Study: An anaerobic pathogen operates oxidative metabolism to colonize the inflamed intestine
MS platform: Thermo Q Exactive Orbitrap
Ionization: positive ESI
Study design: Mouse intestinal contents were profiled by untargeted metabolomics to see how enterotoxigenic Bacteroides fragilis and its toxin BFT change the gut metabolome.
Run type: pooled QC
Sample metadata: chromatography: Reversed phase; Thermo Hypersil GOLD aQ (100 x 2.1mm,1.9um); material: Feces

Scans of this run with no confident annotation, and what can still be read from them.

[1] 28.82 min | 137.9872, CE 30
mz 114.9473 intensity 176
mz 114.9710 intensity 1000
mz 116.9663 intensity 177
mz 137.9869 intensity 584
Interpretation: Reads as inorganic or metal-containing ion.

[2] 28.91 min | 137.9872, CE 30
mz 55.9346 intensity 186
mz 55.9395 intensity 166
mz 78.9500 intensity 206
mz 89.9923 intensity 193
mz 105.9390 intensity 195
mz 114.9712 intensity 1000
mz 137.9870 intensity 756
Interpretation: Reads as inorganic or metal-containing ion.

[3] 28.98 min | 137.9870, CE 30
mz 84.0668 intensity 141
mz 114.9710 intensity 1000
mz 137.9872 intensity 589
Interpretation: Reads as inorganic or metal-containing ion. This scan alone may not settle the call.

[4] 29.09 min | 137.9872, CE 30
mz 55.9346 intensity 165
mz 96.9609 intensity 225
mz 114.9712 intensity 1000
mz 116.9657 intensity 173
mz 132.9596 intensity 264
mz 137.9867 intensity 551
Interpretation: Reads as inorganic or metal-containing ion.

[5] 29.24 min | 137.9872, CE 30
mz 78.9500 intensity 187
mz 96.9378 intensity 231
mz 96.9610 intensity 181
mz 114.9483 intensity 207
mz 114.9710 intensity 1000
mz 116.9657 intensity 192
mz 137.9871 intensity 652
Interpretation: Reads as inorganic or metal-containing ion.

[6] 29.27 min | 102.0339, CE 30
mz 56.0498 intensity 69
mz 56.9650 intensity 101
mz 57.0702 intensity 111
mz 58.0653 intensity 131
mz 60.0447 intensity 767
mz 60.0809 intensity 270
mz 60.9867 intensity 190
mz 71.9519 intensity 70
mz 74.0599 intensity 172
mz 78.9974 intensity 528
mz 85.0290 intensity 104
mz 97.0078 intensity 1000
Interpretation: No confident formula. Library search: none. The spectrum may be mixed.

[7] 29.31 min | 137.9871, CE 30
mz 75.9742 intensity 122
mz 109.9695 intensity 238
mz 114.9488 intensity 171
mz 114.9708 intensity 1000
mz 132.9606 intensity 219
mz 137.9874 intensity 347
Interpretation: Reads as inorganic or metal-containing ion.

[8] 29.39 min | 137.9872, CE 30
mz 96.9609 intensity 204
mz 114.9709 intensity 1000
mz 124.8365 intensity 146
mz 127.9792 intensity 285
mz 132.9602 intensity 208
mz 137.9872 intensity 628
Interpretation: Reads as inorganic or metal-containing ion.

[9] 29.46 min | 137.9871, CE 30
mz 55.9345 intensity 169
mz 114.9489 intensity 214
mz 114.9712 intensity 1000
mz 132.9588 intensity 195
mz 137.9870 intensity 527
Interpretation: Reads as inorganic or metal-containing ion.

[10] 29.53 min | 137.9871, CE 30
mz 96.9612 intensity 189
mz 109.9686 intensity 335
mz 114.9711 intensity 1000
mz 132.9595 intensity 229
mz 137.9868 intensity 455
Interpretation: Reads as inorganic or metal-containing ion.

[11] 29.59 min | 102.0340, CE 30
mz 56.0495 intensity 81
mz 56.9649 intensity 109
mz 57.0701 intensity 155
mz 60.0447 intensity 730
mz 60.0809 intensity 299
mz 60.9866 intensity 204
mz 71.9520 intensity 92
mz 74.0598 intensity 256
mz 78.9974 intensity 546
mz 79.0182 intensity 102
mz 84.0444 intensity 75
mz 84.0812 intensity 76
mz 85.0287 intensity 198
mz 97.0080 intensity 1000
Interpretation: No confident formula. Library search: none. The spectrum may be mixed.

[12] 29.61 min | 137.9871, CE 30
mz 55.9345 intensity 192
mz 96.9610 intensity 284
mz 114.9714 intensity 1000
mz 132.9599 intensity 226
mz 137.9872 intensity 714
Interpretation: Reads as inorganic or metal-containing ion.

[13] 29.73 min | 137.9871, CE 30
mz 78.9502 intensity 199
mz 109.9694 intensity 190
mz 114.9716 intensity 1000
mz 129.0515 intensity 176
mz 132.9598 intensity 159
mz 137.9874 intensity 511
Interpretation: Reads as inorganic or metal-containing ion.

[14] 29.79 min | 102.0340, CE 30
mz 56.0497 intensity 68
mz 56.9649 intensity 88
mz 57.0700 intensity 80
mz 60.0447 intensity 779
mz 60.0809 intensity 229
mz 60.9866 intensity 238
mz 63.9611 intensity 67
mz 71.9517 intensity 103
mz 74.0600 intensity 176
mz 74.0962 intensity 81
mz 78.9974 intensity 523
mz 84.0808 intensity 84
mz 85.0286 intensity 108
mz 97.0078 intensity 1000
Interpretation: No confident formula. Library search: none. The spectrum may be mixed.

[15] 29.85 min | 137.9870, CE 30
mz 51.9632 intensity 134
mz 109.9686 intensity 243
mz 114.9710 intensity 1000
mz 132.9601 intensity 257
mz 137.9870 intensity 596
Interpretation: Reads as inorganic or metal-containing ion.
